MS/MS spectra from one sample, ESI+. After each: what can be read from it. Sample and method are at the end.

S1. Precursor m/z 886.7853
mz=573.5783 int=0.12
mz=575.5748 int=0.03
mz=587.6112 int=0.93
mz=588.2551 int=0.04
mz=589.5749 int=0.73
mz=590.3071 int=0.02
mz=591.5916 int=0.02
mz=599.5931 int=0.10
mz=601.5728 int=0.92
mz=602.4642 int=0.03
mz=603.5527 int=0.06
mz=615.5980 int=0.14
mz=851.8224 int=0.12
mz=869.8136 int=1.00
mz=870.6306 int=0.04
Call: The ion is C56H104NO6+. A better scan would help confirm this. Retention 4187 s.

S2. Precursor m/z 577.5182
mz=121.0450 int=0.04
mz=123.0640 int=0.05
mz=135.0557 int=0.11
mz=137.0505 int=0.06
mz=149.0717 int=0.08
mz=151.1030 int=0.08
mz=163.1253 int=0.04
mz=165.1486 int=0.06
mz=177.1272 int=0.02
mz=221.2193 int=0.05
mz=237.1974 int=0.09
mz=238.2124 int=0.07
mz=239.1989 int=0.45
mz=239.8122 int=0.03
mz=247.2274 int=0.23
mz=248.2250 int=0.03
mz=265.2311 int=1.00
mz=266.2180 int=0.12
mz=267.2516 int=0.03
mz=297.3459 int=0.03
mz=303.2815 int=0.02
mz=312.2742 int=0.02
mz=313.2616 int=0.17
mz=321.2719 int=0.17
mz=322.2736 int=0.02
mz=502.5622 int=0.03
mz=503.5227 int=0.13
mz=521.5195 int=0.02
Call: The ion is C37H69O4+. A better scan would help confirm this. Retention 4201 s.

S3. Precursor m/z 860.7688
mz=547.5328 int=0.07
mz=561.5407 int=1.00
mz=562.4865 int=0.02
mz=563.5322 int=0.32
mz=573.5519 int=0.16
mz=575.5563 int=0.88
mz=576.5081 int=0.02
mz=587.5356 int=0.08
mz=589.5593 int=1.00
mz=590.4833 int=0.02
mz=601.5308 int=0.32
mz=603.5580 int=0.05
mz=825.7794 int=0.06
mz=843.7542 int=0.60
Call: The ion is C54H102NO6+. A better scan would help confirm this. Retention 4180 s.

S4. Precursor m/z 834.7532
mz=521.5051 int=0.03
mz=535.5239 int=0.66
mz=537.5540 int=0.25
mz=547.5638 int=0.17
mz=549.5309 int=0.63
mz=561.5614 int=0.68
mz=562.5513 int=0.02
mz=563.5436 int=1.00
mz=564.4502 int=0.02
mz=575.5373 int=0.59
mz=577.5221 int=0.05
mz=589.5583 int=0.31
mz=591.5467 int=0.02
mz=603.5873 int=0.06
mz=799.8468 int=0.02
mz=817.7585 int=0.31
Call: Fragments: 589.5583 C39H73O3+, 577.5221 C37H69O4+, 575.5373 C38H71O3+, 561.5614 C38H73O2+. Ion formula probably C52H100NO6+. Retention 4174 s.

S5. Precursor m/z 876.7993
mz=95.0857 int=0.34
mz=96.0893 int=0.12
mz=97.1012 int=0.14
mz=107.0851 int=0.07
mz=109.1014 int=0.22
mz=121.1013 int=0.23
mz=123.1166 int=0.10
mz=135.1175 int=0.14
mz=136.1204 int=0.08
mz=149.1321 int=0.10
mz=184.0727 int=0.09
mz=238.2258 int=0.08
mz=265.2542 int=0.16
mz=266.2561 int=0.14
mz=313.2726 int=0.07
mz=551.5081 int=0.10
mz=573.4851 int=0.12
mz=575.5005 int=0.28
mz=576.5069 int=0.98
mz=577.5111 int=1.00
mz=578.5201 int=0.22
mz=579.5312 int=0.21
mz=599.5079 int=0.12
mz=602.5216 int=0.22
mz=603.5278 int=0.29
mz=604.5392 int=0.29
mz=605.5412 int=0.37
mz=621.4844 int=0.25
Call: The ion is C55H106NO6+. Retention 4195 s.

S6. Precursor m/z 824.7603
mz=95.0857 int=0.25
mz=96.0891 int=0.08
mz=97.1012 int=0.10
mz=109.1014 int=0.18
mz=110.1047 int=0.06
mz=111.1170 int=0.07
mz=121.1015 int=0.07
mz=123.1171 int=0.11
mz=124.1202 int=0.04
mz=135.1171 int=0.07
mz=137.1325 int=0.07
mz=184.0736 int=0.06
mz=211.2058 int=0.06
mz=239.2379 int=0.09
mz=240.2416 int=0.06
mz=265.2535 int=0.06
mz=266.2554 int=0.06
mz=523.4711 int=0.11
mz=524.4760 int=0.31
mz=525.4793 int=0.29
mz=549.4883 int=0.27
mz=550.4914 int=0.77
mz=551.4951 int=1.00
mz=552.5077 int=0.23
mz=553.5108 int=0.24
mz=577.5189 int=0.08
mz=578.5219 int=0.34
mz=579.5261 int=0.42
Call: Low-mass fragments fit 123.1171 C9H15+, 109.1014 C8H13+, 95.0857 C7H11+. No confident formula. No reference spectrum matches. Retention 4193 s.

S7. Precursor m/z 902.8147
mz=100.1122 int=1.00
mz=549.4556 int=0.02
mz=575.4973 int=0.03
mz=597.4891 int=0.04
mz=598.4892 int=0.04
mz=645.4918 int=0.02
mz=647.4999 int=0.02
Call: Ion formula probably C57H108NO6+. Retention 4153 s.

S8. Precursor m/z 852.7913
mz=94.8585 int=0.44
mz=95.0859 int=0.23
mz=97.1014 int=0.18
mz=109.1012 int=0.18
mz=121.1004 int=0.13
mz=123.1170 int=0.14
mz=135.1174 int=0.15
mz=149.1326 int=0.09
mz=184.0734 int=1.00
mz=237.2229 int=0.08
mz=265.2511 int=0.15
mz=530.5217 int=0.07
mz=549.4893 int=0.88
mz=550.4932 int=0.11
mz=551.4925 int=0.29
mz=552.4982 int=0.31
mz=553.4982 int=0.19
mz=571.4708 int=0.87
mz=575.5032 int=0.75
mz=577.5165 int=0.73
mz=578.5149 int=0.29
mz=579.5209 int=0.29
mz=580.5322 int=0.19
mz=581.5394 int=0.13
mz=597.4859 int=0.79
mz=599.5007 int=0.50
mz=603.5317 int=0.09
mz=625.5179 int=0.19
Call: Low-mass fragments fit 109.1012 C8H13+, 97.1014 C7H13+, 95.0859 C7H11+. No confident formula. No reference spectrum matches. Retention 4197 s.

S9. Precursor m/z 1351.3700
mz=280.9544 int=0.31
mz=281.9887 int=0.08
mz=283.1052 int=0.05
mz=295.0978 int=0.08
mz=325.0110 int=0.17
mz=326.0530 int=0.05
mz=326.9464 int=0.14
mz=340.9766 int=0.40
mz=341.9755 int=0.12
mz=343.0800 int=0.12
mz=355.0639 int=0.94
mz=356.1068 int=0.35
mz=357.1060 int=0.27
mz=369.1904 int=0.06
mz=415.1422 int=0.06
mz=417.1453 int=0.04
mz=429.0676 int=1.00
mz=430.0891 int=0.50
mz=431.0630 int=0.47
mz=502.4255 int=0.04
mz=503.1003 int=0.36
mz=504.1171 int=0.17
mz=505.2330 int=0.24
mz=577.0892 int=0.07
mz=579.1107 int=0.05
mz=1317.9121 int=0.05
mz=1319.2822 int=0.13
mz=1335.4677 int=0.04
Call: Reads as siloxane background ion. A better scan would help confirm this. Retention 4205 s.

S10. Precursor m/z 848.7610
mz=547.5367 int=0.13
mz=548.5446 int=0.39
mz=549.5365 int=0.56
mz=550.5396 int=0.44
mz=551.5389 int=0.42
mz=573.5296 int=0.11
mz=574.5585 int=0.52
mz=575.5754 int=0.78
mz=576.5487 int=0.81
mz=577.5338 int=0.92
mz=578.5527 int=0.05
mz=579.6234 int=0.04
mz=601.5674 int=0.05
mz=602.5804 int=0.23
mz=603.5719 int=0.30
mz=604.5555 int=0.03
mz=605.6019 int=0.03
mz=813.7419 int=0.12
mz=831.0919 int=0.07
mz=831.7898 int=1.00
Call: The ion is C53H100NO6+. The selected precursor is its M+2 isotope peak. Retention 4161 s.

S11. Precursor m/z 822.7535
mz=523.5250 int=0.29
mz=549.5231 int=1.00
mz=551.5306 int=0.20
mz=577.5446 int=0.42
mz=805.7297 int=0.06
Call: Ion formula probably C51H100NO6+. A better scan would help confirm this. Retention 4199 s.

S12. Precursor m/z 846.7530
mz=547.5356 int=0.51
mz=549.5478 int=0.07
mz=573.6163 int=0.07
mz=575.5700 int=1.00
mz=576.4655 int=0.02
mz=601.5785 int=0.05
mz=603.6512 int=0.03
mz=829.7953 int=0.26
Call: The ion is C53H100NO6+. A better scan would help confirm this. Some main peaks are unassigned, so the spectrum may be mixed. Retention 4153 s.

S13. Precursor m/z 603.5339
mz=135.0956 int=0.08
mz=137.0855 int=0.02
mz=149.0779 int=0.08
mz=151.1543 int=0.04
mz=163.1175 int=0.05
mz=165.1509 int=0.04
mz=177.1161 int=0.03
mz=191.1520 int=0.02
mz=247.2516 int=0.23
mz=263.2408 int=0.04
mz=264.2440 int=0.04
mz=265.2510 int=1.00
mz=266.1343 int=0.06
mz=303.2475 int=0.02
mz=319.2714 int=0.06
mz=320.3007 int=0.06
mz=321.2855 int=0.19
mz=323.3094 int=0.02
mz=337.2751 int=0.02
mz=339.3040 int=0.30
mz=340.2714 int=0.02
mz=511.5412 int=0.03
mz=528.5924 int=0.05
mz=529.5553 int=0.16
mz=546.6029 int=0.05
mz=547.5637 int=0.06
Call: Ion formula probably C39H71O4+. Retention 4208 s.

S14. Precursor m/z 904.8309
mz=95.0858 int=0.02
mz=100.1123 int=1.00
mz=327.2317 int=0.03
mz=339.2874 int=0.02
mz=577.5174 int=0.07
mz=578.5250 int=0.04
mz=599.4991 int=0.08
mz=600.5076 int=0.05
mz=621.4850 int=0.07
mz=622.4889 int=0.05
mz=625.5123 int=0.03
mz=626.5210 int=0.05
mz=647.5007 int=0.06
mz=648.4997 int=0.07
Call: Ion formula probably C57H110NO6+. A better scan would help confirm this. Retention 4200 s.

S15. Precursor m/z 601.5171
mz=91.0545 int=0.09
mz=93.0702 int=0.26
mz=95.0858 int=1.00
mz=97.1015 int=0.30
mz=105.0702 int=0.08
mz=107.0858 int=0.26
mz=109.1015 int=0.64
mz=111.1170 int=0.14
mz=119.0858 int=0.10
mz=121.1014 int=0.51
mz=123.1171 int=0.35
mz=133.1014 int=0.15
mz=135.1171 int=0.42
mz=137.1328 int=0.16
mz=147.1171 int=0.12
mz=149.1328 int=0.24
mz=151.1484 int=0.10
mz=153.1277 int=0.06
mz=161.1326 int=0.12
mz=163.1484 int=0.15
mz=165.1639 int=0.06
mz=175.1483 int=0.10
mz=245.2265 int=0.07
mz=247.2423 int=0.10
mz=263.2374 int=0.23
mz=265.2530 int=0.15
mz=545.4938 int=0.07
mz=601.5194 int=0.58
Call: Peaks explained: 121.1014 C9H13+, 109.1015 C8H13+, 95.0858 C7H11+. Likely formula C39H70O5 ([M+H-H2O]+, ion C39H69O4+). Retention 4166 s.

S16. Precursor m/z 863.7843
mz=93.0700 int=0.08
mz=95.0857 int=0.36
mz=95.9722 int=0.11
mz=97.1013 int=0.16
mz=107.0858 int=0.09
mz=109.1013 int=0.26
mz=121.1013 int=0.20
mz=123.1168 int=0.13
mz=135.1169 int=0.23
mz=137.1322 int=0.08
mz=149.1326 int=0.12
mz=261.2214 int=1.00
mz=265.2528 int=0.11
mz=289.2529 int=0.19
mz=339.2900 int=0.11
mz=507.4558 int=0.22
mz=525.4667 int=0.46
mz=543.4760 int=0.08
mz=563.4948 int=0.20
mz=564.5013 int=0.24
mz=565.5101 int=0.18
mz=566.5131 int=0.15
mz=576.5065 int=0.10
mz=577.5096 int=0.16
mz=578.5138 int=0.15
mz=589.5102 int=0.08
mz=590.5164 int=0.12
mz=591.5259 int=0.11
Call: Low-mass fragments fit 135.1169 C10H15+, 109.1013 C8H13+, 95.0857 C7H11+. No confident formula. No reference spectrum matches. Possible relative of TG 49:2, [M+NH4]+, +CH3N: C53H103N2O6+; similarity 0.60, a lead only. Retention 4188 s.

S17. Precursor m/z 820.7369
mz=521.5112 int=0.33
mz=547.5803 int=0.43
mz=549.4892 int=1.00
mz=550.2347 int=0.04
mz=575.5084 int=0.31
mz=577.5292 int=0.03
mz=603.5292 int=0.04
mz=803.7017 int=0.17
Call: Fragment formulas: 549.4892 C35H65O4+, 547.5803 C38H75O+. Likely formula C51H94O6 ([M+NH4]+, ion C51H98NO6+). Class: Glycerolipids. Retention 4145 s.

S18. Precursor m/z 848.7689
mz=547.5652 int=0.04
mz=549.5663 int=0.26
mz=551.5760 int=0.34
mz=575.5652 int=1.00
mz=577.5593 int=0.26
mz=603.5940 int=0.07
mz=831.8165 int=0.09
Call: Ion formula probably C53H102NO6+. Retention 4220 s.

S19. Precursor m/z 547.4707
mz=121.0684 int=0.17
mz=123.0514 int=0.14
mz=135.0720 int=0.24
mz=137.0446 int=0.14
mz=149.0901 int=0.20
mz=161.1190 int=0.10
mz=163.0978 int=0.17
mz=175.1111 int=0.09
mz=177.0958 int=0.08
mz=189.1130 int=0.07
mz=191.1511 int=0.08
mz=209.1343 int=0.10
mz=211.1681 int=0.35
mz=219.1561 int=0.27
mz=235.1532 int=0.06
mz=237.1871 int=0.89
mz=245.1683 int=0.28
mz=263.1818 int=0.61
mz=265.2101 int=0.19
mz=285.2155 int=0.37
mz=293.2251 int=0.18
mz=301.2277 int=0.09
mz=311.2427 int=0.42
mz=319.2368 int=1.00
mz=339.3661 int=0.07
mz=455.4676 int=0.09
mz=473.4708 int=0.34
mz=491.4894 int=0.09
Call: Neutral losses: C2H2O3 to 473.4708. The ion is C35H63O4+. A better scan would help confirm this. Retention 4161 s.

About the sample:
Source: Mus musculus
MS platform: LTQ Orbitrap Velos Pro
Method: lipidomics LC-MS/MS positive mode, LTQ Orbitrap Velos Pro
Time: 1 days
Material: lung
Project: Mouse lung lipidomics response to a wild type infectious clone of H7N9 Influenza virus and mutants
